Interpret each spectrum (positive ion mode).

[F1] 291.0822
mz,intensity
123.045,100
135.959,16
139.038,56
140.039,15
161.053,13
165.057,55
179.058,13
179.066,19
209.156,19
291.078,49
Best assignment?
The ion is C15H15O6+. A better scan would help confirm this. It comes off at 123 s.

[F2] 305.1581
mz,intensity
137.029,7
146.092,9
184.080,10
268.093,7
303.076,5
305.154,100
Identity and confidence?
Best ion formula, uncertain: C12H26NaO7+. Another ion of the same compound would help confirm this. It comes off at 126 s.

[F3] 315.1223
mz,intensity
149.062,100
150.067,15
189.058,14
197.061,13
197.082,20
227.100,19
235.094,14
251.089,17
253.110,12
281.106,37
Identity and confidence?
Best ion formula, uncertain: C18H19O5+. A better scan would help confirm this. Much of the strong signal is not assigned to this ion. It comes off at 131 s.

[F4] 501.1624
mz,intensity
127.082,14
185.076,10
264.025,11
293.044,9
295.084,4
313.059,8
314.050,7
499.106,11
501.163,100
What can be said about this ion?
Best ion formula, uncertain: C20H30NaO13+. Another ion of the same compound would help confirm this. It comes off at 131 s.

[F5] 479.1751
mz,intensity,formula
115.038,34,C5H7O3+
169.052,27,
170.051,43,
185.082,100,C9H13O4+
209.074,36,
225.072,25,
227.085,82,C18H11+
235.101,26,
252.082,28,
281.094,51,
Annotation?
[M+H]+ of C20H30O13; probably Kelampayoside A, COc1cc(OC2OC(COC3OCC(O)(CO)C3O)C(O)C(O)C2O)cc(OC)c1OC or a near isomer. A better scan would help confirm this. Estimated probability 0.76. It comes off at 132 s.
Ranked candidates for C20H30O13 [M+H]+: Kelampayoside A, COc1cc(OC2OC(COC3OCC(O)(CO)C3O)C(O)C(O)C2O)cc(OC)c1OC: 0.18 | COc1cc(OC2OC(COC3OCC(O)C(O)C3O)C(O)C(O)C2O)cc(OC)c1OC: 0.06 | none of these: 0.76

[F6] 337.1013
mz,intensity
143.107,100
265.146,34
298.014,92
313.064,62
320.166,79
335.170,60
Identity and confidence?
Best ion formula, uncertain: C18H18NaO5+. Another ion of the same compound would help confirm this. It comes off at 134 s.

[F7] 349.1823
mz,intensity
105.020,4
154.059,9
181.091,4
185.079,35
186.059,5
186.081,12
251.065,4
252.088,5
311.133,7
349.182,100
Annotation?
The ion is C14H30NaO8+. Another ion of the same compound would help confirm this. It comes off at 135 s.

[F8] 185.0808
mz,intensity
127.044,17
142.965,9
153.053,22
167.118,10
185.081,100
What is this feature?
Best ion formula, uncertain: C9H13O4+. May be an in-source fragment. It comes off at 137 s.

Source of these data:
Organism or sample type: Homo sapiens
Mass spectrometer: maXis
Preparation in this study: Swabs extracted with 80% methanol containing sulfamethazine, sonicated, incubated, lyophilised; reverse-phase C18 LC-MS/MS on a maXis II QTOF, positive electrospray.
Sample: clinical group: deceased; extract: 80% methanol; treatment: decomposition of donor body outdoors; method: reverse phase C18, positive ESI, maXis II; material: skin swab
Dataset: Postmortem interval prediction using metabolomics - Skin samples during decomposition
